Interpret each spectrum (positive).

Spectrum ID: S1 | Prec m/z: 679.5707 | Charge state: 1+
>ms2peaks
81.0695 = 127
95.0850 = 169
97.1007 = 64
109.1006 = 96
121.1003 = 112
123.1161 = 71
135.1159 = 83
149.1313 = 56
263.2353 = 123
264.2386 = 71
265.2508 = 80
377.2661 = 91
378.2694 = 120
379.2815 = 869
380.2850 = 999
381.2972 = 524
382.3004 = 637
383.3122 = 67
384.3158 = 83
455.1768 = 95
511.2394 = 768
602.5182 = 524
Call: Composition C41H76NO6+; not identified further. The selected precursor is its M+1 isotope peak. Elutes at 12.6 min. Energy setting: 27.

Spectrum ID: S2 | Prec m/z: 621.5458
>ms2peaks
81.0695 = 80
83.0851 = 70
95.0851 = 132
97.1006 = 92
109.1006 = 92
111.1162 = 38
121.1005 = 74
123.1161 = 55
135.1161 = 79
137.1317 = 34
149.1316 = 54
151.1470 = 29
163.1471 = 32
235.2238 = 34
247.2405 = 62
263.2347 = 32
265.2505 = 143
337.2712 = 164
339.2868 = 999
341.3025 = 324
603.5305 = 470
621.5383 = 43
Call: Best ion formula, uncertain: C39H73O5+. Elutes at 12.6 min. Energy setting: 27.
Fragment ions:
  81.0695 C6H9+
  83.0851 C6H11+
  95.0851 C7H11+
  97.1006 C7H13+
  109.1006 C8H13+
  121.1005 C9H13+
  123.1161 C9H15+
  135.1161 C10H15+
  149.1316 C11H17+
  247.2405 C18H31+
  265.2505 C18H33O+
  337.2712 C21H37O3+
  339.2868 C21H39O3+
  341.3025 C21H41O3+
  603.5305 C39H71O4+ loss of H2O
  621.5383 C39H73O5+ precursor

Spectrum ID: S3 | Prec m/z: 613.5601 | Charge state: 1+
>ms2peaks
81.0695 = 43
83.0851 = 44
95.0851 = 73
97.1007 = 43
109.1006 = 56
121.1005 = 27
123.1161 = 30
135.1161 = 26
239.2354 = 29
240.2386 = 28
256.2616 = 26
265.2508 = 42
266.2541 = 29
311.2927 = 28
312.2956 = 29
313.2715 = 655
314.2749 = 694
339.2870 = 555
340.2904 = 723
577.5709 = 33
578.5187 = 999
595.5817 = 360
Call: Best ion formula, uncertain: C37H74NO5+. Elutes at 12.6 min. Energy setting: 27.

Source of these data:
Sample origin: Helicoverpa armigera
Acquired on: Thermo Fusion Tribrid Orbitrap
Method: positive mode
Time: early response (0.5-6 h)
Treatment: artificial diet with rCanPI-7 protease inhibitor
Material: whole larvae
Medium: artificial diet
This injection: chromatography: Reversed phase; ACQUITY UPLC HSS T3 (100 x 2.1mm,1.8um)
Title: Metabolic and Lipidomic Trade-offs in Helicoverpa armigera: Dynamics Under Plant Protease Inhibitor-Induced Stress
